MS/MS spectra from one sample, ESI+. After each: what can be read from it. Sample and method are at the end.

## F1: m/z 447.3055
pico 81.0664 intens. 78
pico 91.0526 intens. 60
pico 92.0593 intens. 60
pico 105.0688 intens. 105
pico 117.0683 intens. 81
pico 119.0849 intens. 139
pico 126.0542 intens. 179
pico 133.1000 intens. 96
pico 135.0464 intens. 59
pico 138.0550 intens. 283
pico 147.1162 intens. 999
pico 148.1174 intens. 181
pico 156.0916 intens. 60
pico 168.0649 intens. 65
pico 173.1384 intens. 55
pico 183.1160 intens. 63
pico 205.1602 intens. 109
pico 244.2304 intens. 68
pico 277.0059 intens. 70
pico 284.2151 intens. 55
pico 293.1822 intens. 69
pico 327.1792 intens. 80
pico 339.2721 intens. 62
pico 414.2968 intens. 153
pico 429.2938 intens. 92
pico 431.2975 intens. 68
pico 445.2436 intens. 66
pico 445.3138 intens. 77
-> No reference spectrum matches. Candidate ion formulas, none certain: C22H43N2O7+, score 0.65. The first would be C22H42N2O7 as [M+H]+. Assuming C22H43N2O7+: main product ions: 429.2938 C22H41N2O6+, 183.1160 C14H15+, 168.0649 C8H10NO3+, 147.1162 C11H15+, 138.0550 C7H8NO2+, 133.1000 C10H13+, 126.0542 C6H8NO2+, 119.0849 C9H11+, 117.0683 C9H9+, 105.0688 C8H9+. Retention time: 3.7 min.

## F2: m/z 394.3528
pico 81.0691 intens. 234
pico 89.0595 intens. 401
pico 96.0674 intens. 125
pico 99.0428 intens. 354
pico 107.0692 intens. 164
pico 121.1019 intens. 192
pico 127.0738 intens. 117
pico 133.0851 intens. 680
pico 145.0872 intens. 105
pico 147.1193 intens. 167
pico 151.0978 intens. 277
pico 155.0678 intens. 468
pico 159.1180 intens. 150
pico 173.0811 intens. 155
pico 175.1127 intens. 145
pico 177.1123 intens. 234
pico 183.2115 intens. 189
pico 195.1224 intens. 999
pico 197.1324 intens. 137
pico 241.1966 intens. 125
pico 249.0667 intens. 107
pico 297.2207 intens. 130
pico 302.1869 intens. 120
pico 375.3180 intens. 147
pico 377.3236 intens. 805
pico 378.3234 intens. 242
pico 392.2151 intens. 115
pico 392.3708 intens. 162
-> Tentative composition C21H48NO5+. Confidence 0.75. Retention time: 6.1 min.
Possible structures for C21H44O5 [M+NH4]+ (probability): 2-[2-[2-(2-tridecoxyethoxy)ethoxy]ethoxy]ethanol, CCCCCCCCCCCCCOCCOCCOCCOCCO: 0.38; 2-[2-[2-[2-(11-methyldodecoxy)ethoxy]ethoxy]ethoxy]ethanol, CC(C)CCCCCCCCCCOCCOCCOCCOCCO: 0.10; 2-[2-[2-(2-tridecan-6-yloxyethoxy)ethoxy]ethoxy]ethanol, CCCCCCCC(CCCCC)OCCOCCOCCOCCO: 0.04; 2-[2-[2-(2-tridecan-7-yloxyethoxy)ethoxy]ethoxy]ethanol, CCCCCCC(CCCCCC)OCCOCCOCCOCCO: 0.04; 2-[2-[2-(2-tridecan-5-yloxyethoxy)ethoxy]ethoxy]ethanol, CCCCCCCCC(CCCC)OCCOCCOCCOCCO: 0.03; none of these: 0.41
Peak formulas, by exact mass: 81.0691 C6H9+; 99.0428 C5H7O2+; 107.0692 C4H11O3+; 127.0738 C7H11O2+; 195.1224 C8H19O5+; 377.3236 C21H45O5+ (loss of NH3)

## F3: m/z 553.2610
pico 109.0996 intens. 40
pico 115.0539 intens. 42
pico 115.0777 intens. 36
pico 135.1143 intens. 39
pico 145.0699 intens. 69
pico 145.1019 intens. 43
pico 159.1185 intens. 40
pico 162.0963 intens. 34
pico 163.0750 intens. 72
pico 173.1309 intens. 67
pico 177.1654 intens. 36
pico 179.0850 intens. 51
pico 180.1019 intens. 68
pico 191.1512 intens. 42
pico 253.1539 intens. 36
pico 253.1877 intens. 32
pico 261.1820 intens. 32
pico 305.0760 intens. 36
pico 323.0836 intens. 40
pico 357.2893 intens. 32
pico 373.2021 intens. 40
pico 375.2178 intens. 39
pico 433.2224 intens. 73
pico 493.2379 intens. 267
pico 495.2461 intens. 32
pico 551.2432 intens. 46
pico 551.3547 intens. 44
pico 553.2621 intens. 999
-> Tentative composition C26H42NaO11+. A better scan would help confirm this. Retention time: 4.1 min.

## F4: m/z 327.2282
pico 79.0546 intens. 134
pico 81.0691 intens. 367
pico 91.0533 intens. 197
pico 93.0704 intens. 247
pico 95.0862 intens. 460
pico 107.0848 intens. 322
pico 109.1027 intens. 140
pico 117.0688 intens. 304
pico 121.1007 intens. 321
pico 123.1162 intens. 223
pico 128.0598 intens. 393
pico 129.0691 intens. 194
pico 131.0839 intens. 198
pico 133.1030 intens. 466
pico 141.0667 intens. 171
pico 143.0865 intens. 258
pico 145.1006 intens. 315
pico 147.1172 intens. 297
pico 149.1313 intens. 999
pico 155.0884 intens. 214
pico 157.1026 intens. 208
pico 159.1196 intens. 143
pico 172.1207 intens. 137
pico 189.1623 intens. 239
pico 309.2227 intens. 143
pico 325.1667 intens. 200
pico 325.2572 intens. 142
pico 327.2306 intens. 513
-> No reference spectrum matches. No formula scored well. By mass alone: 149.1313 C11H17+, 145.1006 C11H13+, 123.1162 C9H15+, 121.1007 C9H13+, 117.0688 C9H9+, 107.0848 C8H11+, 91.0533 C7H7+, 81.0691 C6H9+. Possible markers: 91.0533 (benzyl or tropylium). Retention time: 4.1 min.

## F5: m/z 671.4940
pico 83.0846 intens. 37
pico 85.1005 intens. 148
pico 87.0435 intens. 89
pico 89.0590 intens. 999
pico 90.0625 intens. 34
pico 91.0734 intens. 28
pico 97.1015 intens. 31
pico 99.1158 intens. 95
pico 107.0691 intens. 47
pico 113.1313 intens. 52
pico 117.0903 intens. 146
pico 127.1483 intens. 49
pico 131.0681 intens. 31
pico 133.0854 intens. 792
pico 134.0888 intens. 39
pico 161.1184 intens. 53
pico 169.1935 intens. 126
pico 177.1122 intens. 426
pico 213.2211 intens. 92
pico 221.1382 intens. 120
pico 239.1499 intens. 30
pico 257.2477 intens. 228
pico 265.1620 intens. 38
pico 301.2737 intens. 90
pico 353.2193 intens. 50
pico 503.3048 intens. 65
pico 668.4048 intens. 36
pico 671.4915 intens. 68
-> [M+H]+ of C34H70O12; a weak lead is CCCCCCCCCCCCOCCOCCOCCOCCOCCOCCOCCOCCOCCOCCOCCO or something close to it. Class: Organooxygen compounds. Confidence 0.52. Retention time: 5.6 min.
Possible structures for C34H70O12 [M+H]+ (probability): CCCCCCCCCCCCOCCOCCOCCOCCOCCOCCOCCOCCOCCOCCOCCO: 0.27; none of these: 0.73
Peak formulas, by exact mass: 85.1005 C6H13+; 87.0435 C4H7O2+; 89.0590 C4H9O2+; 99.1158 C7H15+; 107.0691 C4H11O3+; 113.1313 C8H17+; 117.0903 C6H13O2+; 127.1483 C9H19+; 133.0854 C6H13O3+; 169.1935 C12H25+; 177.1122 C8H17O4+; 213.2211 C14H29O+; 221.1382 C10H21O5+; 503.3048 C22H47O12+; 671.4915 C34H71O12+ precursor

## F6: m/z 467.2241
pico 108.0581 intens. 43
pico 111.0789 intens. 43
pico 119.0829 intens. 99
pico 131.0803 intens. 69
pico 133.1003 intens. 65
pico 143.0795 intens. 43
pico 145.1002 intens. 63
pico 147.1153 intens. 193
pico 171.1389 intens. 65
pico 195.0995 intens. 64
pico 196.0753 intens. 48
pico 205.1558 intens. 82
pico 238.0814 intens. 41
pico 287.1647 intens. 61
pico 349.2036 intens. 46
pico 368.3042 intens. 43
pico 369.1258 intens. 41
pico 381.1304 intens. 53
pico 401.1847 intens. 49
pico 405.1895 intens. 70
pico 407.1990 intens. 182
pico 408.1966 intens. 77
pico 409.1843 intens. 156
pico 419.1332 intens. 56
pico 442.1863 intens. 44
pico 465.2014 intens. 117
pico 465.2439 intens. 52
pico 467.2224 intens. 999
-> Tentative composition C22H36NaO9+. A better scan would help confirm this. Retention time: 3.8 min.

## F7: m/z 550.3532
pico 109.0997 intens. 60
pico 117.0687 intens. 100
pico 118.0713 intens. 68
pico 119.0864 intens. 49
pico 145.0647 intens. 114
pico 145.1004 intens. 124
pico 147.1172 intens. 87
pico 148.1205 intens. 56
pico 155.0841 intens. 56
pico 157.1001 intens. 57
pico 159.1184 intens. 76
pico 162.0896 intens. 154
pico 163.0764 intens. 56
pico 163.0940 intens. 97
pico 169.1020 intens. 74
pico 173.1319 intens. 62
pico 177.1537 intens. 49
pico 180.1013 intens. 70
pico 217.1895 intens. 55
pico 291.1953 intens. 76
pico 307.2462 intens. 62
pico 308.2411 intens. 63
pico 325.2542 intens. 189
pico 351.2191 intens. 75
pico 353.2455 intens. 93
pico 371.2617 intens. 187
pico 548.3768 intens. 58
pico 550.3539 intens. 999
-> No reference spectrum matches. No formula scored well. By mass alone: 173.1319 C13H17+, 157.1001 C12H13+, 155.0841 C12H11+, 145.1004 C11H13+, 117.0687 C9H9+. Retention time: 4.2 min.

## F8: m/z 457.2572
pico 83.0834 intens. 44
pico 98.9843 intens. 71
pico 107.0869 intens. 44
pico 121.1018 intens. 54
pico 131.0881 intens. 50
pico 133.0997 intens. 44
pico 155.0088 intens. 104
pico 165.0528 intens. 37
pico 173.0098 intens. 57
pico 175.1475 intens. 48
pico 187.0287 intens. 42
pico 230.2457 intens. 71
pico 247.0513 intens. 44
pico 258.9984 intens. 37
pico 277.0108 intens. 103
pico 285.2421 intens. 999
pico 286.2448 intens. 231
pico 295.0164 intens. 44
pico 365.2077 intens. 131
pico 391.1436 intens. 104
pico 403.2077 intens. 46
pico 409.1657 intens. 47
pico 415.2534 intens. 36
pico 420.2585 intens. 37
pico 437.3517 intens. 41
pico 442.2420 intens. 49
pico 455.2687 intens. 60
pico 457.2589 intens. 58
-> Likely the lipid LPG 14:0 (C20H41O9P, [M+H]+). Confidence 0.75. Retention time: 4.2 min.
Peak formulas, by exact mass: 98.9843 H4O4P+; 133.0997 C10H13+; 155.0088 C3H8O5P+; 175.1475 C13H19+; 285.2421 C17H33O3+; 365.2077 C17H34O6P+ (loss of C3H8O3); 403.2077 C16H36O9P+ (loss of C4H6); 457.2589 C20H42O9P+ precursor

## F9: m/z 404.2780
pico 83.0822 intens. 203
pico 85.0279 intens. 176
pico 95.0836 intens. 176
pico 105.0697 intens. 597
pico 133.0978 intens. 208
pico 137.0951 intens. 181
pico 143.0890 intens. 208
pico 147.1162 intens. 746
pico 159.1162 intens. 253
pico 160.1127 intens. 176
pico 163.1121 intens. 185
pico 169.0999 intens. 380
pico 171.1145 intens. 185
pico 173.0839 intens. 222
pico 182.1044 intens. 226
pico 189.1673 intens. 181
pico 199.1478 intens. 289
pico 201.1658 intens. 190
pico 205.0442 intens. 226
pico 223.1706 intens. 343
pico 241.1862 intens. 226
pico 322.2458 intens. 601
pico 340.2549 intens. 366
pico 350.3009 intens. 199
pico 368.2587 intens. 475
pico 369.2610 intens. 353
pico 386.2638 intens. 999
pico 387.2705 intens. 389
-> Tentative composition C24H38NO4+. A better scan would help confirm this. Retention time: 3.8 min.

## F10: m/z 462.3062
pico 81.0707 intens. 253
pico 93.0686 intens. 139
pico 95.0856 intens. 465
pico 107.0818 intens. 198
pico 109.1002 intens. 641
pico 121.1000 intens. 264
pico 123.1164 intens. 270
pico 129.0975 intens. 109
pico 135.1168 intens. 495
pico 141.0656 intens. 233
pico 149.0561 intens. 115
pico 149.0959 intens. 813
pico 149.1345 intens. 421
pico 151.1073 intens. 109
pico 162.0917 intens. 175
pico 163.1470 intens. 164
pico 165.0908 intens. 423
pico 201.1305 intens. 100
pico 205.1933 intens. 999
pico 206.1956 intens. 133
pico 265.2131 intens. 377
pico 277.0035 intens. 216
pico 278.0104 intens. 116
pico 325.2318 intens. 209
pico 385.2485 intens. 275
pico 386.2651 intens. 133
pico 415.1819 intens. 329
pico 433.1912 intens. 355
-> Likely formula C23H40O8 ([M+NH4]+, ion C23H44NO8+). This ion alone may not settle the call. Confidence 0.77. Retention time: 5.1 min.
Peak formulas, by exact mass: 93.0686 C7H9+; 95.0856 C7H11+; 109.1002 C8H13+; 121.1000 C9H13+; 123.1164 C9H15+; 135.1168 C10H15+; 149.0959 C10H13O+; 163.1470 C12H19+; 165.0908 C10H13O2+; 205.1933 C15H25+

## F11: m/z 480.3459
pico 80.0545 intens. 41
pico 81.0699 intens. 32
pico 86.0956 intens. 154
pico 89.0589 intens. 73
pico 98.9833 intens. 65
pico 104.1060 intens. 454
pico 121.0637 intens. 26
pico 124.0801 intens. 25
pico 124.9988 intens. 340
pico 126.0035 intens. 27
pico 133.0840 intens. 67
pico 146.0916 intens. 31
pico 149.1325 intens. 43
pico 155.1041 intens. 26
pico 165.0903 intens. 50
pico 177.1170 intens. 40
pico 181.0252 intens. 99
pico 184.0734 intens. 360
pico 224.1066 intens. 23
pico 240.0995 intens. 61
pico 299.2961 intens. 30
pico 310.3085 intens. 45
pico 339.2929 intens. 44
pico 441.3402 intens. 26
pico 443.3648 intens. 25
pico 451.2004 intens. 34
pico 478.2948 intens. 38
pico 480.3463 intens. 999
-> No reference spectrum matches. No formula scored well. By mass alone: 146.0916 C5H12N3O2+, 104.1060 C5H14NO+, 89.0589 C4H9O2+, 86.0956 C5H12N+, 81.0699 C6H9+. Possible markers: 104.1060 (choline), 89.0589 (polyethylene glycol unit). Retention time: 5.3 min.

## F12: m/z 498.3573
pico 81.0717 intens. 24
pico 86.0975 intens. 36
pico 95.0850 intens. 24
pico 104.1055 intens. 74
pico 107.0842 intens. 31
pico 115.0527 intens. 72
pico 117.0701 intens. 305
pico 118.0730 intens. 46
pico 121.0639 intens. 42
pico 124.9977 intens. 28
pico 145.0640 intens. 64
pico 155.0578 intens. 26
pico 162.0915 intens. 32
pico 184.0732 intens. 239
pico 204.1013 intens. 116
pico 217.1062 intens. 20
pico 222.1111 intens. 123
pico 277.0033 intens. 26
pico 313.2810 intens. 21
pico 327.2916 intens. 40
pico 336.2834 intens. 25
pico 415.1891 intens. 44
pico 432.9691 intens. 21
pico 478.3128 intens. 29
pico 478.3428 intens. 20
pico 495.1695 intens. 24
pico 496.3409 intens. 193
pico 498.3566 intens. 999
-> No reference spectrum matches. No formula scored well. By mass alone: 107.0842 C8H11+, 95.0850 C7H11+. Retention time: 5.1 min.

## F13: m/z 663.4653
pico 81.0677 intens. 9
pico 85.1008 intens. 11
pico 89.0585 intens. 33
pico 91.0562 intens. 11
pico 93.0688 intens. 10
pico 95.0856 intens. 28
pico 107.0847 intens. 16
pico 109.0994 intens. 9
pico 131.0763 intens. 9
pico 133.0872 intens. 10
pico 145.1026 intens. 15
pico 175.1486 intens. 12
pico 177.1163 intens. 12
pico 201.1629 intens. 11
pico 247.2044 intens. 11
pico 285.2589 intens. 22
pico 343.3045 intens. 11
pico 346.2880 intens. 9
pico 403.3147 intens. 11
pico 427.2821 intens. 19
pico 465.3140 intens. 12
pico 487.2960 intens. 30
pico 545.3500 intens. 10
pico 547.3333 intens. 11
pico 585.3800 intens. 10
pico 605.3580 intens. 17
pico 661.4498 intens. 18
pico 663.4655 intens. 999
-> The ion is C33H68NaO11+. This ion alone may not settle the call. Retention time: 5.9 min.

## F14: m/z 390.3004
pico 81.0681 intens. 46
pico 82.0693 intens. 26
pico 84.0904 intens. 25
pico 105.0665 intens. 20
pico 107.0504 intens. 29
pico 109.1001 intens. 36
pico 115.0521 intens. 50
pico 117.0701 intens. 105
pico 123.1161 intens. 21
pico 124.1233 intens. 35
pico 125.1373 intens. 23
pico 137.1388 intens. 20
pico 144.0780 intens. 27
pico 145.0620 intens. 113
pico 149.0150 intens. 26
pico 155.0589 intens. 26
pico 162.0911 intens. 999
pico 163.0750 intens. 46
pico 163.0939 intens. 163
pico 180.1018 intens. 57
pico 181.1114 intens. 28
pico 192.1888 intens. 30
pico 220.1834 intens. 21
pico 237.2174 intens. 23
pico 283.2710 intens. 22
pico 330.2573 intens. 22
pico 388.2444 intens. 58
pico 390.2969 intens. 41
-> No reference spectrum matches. Candidate ion formulas, none certain: C24H40NO3+, score 0.42. Retention time: 5.9 min.

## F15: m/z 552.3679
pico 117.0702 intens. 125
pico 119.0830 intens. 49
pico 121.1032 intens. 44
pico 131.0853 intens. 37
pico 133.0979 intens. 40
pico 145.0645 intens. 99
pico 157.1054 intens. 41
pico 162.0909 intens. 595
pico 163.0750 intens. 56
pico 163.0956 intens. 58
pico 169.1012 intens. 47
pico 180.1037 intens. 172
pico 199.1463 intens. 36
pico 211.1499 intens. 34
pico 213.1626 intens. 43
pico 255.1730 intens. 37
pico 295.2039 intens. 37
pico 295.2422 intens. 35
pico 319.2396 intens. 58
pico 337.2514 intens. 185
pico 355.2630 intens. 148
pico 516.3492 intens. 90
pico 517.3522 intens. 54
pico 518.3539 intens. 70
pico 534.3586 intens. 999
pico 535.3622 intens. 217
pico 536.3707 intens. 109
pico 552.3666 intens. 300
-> Likely formula C34H49NO5 ([M+H]+, ion C34H50NO5+). Retention time: 4.4 min.

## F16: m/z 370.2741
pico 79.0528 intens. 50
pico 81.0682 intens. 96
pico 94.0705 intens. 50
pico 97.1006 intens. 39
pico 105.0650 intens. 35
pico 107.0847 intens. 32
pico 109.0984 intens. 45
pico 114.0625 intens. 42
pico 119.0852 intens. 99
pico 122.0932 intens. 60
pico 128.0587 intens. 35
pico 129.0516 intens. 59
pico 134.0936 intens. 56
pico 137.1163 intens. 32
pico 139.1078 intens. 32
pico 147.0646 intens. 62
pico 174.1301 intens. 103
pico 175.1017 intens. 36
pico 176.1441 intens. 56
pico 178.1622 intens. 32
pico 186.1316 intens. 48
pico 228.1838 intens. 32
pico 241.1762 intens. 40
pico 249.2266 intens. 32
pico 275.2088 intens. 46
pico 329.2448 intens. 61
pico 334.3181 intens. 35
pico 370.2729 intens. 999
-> The ion is C24H36NO2+. This ion alone may not settle the call. Retention time: 5.2 min.

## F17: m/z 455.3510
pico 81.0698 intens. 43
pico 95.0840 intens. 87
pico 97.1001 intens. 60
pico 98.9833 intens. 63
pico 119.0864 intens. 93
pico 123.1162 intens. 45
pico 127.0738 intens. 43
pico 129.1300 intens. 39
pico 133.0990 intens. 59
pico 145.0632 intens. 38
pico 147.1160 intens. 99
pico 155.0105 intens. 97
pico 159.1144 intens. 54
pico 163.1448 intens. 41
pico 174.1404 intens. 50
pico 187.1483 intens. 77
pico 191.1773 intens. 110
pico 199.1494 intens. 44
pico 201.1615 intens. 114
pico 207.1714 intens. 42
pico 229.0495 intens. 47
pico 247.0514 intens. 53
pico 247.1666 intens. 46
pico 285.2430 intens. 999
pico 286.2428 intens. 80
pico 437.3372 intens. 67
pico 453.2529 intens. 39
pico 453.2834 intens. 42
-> Tentative composition C30H47O3+. Retention time: 4.1 min.

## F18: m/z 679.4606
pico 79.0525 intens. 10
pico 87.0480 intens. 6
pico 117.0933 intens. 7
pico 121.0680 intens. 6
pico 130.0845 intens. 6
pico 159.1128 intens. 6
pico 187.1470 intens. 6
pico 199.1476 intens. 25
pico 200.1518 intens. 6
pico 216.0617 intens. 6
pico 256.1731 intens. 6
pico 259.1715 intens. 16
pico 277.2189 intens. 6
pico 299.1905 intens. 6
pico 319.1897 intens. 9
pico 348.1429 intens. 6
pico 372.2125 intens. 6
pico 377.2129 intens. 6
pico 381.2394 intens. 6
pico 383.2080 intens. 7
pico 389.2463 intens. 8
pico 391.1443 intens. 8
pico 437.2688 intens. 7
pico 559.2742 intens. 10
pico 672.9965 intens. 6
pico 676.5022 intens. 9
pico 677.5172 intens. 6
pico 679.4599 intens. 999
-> The ion is C33H68NaO12+. This ion alone may not settle the call. Retention time: 4.1 min.

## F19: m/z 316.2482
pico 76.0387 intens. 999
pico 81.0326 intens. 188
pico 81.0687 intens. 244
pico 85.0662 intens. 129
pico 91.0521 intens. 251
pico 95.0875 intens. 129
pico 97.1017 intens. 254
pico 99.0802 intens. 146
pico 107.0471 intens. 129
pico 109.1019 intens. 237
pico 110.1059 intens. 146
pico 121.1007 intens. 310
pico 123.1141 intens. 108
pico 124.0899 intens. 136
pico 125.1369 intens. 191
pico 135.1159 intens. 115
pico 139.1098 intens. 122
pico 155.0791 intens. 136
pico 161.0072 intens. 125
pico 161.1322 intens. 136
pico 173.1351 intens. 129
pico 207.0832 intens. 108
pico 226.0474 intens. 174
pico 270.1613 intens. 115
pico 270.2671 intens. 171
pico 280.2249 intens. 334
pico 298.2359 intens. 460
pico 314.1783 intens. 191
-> The ion is C17H34NO4+. Retention time: 4.6 min.

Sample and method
Source: Homo sapiens
Instrument: maXis
Material: feces (swab extract)
Extract: 90% ethanol
Data set: AMG 500 09202016
Accession: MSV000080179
